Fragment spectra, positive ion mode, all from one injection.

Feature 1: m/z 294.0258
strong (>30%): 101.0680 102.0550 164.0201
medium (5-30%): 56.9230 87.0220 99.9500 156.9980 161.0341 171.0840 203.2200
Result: Formula: undetermined. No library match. Retention time: 4.2 min.

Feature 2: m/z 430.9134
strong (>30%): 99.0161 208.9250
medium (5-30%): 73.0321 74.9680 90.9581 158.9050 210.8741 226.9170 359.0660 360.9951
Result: Likely inorganic or metal-containing ion. This scan alone may not settle the call. Retention time: 4.2 min.

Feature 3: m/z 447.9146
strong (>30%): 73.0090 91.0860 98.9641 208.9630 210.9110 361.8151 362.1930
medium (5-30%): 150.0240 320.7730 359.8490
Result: Formula: undetermined. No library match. Retention time: 4.2 min.

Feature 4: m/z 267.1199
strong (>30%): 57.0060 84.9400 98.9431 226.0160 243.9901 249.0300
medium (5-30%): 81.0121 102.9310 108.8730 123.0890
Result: Formula: undetermined. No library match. Retention time: 4.2 min.

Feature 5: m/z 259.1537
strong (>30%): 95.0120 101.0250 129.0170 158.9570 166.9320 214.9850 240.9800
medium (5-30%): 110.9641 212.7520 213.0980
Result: Formula: undetermined. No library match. Retention time: 4.2 min.

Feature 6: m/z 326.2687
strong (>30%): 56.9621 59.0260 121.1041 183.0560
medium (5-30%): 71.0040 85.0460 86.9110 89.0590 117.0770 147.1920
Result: Ion formula probably C19H36NO3+. This scan alone may not settle the call. Some main peaks are unassigned, so the spectrum may be mixed. Retention time: 4.2 min.

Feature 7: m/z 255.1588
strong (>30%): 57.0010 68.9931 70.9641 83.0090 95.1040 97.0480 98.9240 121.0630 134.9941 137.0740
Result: Formula: undetermined. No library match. Retention time: 4.2 min.

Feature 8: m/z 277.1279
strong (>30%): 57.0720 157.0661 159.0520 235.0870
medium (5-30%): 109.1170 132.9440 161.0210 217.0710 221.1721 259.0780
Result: Ion formula probably C12H21O7+. This scan alone may not settle the call. Some main peaks are unassigned, so the spectrum may be mixed. Retention time: 4.2 min.

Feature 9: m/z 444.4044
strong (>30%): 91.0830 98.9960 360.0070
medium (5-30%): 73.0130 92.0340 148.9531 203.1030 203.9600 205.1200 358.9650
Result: Ion formula probably C26H54NO4+. Some main peaks are unassigned, so the spectrum may be mixed. Retention time: 4.2 min.

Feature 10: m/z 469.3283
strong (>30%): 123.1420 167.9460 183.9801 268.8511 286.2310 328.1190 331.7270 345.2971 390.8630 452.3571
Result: Ion formula probably C28H46NaO4+. This ion alone may not settle the call. Retention time: 4.2 min.

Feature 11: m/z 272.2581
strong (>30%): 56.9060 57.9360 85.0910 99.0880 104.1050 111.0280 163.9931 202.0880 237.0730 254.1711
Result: Ion formula probably C16H34NO2+. Some main peaks are unassigned, so the spectrum may be mixed. Retention time: 4.2 min.

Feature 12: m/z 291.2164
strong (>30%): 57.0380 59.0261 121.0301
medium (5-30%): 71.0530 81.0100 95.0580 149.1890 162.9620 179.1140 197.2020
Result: Formula: undetermined. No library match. Retention time: 4.2 min.

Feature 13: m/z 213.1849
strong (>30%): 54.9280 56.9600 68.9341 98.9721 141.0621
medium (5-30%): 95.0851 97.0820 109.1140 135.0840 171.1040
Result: Ion formula probably C13H25O2+. Some main peaks are unassigned, so the spectrum may be mixed. Retention time: 4.2 min.

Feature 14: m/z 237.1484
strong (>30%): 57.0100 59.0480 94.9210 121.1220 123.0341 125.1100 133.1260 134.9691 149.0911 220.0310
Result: Formula: undetermined. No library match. Retention time: 4.2 min.

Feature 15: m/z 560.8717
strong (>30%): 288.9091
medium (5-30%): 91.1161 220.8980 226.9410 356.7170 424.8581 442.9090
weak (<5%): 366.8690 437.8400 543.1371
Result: Likely inorganic or metal-containing ion. Retention time: 4.2 min.

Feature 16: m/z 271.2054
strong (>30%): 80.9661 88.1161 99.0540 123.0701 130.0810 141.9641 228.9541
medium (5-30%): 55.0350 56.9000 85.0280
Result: Formula: undetermined. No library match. Retention time: 4.2 min.

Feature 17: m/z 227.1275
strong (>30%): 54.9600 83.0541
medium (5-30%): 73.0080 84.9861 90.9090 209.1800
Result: Composition C12H19O4+; not identified further. This scan alone may not settle the call. Some main peaks are unassigned, so the spectrum may be mixed. Retention time: 4.2 min.

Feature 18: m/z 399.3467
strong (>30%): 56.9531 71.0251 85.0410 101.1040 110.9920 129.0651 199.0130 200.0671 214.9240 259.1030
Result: Ion formula probably C24H47O4+. This scan alone may not settle the call. Some main peaks are unassigned, so the spectrum may be mixed. Retention time: 4.2 min.

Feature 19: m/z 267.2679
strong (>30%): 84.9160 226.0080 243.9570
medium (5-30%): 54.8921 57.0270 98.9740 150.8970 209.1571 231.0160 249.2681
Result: Formula: undetermined. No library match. Retention time: 4.3 min.

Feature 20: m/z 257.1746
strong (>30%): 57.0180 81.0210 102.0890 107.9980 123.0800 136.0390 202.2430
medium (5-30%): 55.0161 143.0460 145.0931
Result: Formula: undetermined. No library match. Retention time: 4.3 min.

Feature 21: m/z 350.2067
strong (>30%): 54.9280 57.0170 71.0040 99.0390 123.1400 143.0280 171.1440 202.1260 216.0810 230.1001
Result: Formula: undetermined. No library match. Retention time: 4.3 min.

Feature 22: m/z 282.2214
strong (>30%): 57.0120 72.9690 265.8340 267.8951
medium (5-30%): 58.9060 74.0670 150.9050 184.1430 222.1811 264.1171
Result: Formula: undetermined. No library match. Retention time: 4.3 min.

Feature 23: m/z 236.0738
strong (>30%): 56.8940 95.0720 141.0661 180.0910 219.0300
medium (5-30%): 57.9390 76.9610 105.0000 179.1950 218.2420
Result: Ion formula probably C12H14NO2S+. This scan alone may not settle the call. Some main peaks are unassigned, so the spectrum may be mixed. Retention time: 4.3 min.

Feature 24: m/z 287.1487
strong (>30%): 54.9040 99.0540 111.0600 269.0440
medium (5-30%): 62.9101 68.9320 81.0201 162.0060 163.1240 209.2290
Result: Formula: undetermined. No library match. Retention time: 4.3 min.

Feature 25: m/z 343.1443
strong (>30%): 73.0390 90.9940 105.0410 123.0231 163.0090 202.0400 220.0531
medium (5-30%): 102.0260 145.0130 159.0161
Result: Formula: undetermined. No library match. Retention time: 4.3 min.

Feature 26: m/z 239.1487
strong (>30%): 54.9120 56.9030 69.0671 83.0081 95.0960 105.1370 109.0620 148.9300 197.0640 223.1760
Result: Formula: undetermined. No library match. Retention time: 4.3 min.

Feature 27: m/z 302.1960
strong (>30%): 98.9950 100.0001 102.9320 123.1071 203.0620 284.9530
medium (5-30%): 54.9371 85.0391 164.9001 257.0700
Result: Formula: undetermined. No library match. Retention time: 4.3 min.

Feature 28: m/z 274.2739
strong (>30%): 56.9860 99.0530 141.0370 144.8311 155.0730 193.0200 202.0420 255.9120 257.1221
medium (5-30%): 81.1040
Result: Ion formula probably C16H36NO2+. Retention time: 4.3 min.

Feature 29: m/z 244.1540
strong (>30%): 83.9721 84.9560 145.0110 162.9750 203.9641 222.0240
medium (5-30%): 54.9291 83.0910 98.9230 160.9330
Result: Composition C12H22NO4+; not identified further. This scan alone may not settle the call. Some main peaks are unassigned, so the spectrum may be mixed. Retention time: 4.4 min.

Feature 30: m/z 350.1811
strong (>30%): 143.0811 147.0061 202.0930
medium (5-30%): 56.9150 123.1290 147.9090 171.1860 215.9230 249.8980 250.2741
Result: Formula: undetermined. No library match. Retention time: 4.4 min.

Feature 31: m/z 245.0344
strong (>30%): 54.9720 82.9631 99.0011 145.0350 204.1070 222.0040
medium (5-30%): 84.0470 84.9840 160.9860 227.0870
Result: Formula: undetermined. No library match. Retention time: 4.4 min.

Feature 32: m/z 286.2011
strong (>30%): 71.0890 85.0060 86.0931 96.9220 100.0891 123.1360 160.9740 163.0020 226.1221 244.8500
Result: Ion formula probably C15H28NO4+. Some main peaks are unassigned, so the spectrum may be mixed. Retention time: 4.4 min.

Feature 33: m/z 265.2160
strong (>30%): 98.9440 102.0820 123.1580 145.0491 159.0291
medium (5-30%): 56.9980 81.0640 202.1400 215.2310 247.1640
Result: Formula: undetermined. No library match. Retention time: 4.4 min.

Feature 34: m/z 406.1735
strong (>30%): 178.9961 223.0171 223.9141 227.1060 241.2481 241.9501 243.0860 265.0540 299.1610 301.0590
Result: Formula: undetermined. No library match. Retention time: 4.4 min.

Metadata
Source: Homo sapiens
Instrument: Orbitrap Eclipse
Study design: Lipidomics of NIST SRM 1950 reference plasma was used to test a capillary LC/nanoelectrospray method on an Orbitrap Tribrid instrument. MS/MS acquisition in the Orbitrap analyzer was compared with acquisition in the quadrupole linear ion trap (QLT), each in triplicate.
Run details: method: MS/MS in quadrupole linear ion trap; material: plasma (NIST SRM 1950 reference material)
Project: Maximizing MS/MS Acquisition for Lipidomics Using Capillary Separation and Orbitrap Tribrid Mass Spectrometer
